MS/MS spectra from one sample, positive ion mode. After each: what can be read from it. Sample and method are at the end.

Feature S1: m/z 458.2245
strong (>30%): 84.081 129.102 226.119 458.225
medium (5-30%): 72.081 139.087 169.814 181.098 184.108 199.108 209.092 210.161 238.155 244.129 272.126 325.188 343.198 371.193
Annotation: Ion formula probably C19H32N5O8+. (p = 0.56). Retention time: 126 s.

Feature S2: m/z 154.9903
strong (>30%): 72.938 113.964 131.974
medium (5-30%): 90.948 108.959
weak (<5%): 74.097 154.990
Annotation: Likely inorganic or metal-containing ion. (p = 0.80). Retention time: 130 s.

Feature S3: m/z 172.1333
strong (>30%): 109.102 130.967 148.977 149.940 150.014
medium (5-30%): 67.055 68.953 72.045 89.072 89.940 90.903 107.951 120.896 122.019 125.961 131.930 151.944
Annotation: Ion formula probably C9H18NO2+. Much of the strong signal is not assigned to this ion. Retention time: 152 s.

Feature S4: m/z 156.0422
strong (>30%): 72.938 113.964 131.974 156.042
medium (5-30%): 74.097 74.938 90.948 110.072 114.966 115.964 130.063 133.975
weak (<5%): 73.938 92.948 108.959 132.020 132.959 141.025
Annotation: Unassigned. Retention time: 125 s.

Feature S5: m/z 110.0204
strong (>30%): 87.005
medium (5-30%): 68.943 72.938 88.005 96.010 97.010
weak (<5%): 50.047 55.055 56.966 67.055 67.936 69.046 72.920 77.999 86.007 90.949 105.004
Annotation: Reads as magnesium adduct ion (MgC2H4N3O+). This scan alone may not settle the call. (p = 0.90). Retention time: 132 s.

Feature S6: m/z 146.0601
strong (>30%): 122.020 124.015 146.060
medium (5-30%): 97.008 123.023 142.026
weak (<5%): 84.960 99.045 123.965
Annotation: The ion is C9H8NO+. Much of the strong signal is not assigned to this ion. Retention time: 149 s.

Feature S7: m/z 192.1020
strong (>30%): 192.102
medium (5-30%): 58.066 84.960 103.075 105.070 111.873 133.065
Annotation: The ion is C11H14NO2+. Retention time: 131 s.

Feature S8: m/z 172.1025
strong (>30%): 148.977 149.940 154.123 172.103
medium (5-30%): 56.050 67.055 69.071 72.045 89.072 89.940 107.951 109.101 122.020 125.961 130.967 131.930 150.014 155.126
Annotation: Low-mass fragments fit 109.101 C8H13+. Retention time: 96 s.

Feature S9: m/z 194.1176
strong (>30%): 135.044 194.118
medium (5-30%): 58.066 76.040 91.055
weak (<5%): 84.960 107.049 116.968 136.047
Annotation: [M]+ of C11H16NO2; best candidate, uncertain: (4-carboxyphenyl)methyl-trimethylazanium, C[N+](C)(C)Cc1ccc(C(=O)O)cc1. (p = 0.55). Retention time: 124 s.
Possible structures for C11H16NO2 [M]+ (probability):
  (4-carboxyphenyl)methyl-trimethylazanium, C[N+](C)(C)Cc1ccc(C(=O)O)cc1: 0.55
  (3-carboxyphenyl)methyl-trimethylazanium, C[N+](C)(C)Cc1cccc(C(=O)O)c1: 0.06
  none of these: 0.39

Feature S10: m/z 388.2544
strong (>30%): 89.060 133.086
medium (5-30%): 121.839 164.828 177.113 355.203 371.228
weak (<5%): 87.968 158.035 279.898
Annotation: [M+NH4]+ of C16H34O9, probably Octaethylene glycol, OCCOCCOCCOCCOCCOCCOCCOCCO. Class: Organooxygen compounds. (p = 0.89). Retention time: 147 s.
Possible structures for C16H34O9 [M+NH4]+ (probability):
  Octaethylene glycol, OCCOCCOCCOCCOCCOCCOCCOCCO: 0.89
  none of these: 0.11

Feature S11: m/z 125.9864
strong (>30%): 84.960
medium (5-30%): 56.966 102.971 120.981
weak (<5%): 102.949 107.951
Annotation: Reads as calcium adduct ion (CaC3H4NO2+). (p = 0.65). Retention time: 94 s.

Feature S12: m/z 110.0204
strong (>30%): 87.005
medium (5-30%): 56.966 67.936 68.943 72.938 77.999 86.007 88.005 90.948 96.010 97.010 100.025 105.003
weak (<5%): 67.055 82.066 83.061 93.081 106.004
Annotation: Reads as magnesium adduct ion (MgC2H4N3O+). This scan alone may not settle the call. (p = 0.89). Retention time: 101 s.

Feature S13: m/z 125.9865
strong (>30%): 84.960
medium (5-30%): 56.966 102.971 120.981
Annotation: Reads as calcium adduct ion (CaC3H4NO2+). (p = 0.65). Retention time: 125 s.

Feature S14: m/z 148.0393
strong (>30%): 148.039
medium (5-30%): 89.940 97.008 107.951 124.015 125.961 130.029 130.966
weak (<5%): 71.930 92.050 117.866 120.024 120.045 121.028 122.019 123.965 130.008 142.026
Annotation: The ion is C8H6NO2+. Retention time: 119 s.

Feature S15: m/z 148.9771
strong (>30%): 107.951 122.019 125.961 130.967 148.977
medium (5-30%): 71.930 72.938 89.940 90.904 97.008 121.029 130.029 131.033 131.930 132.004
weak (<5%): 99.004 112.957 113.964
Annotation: Likely inorganic or metal-containing ion. (p = 0.80). Retention time: 80 s.

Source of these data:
Sample origin: Rattus norvegicus
MS platform: Q Exactive
Time: time point 4
Sleep: sleep deprivation
Treatment: prebiotic diet (GOS and polydextrose)
Extract: methanol-water methanol-water (4:1)
Material: blood plasma
Method: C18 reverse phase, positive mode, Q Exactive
Strain: Sprague Dawley
Latitude and longitude as deposited: 42.06 N, 87.67 W
Project: ONR Primary - Stool and Plasma
Accession: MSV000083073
